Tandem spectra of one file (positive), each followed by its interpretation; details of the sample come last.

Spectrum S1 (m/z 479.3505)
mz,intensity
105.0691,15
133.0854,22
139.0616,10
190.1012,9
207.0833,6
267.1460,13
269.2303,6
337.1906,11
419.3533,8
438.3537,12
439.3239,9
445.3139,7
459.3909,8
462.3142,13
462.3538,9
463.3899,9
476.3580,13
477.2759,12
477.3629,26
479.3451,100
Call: Ion formula probably C30H48NaO3+. This ion alone may not settle the call. Retention 8.1 min.

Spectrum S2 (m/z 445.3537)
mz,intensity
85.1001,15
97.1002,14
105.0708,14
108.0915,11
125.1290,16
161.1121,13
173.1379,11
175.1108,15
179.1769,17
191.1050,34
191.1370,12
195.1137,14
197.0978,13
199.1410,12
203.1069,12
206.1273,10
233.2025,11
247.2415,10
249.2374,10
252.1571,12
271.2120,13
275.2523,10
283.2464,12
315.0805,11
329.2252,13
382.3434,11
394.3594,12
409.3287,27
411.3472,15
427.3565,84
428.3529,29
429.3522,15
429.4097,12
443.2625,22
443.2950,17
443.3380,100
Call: By mass alone: 97.1002 C7H13+, 85.1001 C6H13+. Retention 8.3 min.

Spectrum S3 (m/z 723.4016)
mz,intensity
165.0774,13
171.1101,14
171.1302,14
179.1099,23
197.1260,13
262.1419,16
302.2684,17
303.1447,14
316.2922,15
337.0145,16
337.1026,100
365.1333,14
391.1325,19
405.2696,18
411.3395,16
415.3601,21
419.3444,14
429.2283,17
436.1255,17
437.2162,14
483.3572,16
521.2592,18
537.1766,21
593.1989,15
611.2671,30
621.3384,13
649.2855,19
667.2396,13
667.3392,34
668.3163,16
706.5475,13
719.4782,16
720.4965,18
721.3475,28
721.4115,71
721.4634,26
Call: Precursor loses C4H8 to 667.3392. Retention 8.4 min.

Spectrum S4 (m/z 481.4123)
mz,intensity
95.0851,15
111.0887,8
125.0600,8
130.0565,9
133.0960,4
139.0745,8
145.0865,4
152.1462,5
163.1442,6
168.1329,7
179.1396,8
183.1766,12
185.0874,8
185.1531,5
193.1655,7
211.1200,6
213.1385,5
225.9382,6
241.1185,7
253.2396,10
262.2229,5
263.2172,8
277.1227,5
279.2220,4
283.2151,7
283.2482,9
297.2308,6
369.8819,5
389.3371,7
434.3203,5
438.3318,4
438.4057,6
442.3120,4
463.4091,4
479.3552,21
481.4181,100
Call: Precursor loses HNCO to 438.4057. By mass alone: 133.0960 C5H13N2O2+. Retention 8.6 min.

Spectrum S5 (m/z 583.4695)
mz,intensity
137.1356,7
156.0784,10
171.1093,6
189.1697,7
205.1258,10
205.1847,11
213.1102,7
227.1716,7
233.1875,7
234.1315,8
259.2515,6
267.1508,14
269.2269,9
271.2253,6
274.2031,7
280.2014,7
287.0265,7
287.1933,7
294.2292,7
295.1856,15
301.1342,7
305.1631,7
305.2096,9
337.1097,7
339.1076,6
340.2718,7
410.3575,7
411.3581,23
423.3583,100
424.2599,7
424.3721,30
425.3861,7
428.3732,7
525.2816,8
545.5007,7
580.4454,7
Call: Ion formula probably C38H63O4+. This scan alone may not settle the call. (p = 0.73). Retention 8.9 min.
Peak formulas, by exact mass: 213.1102 C11H17O4+; 269.2269 C20H29+; 271.2253 C16H31O3+; 305.2096 C19H29O3+; 411.3581 C29H47O+; 423.3583 C30H47O+

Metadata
Species: Homo sapiens
MS platform: maXis
Clinical group: deceased
Material: skin swab
Extract: 80% methanol
Treatment: decomposition of donor body outdoors
Method: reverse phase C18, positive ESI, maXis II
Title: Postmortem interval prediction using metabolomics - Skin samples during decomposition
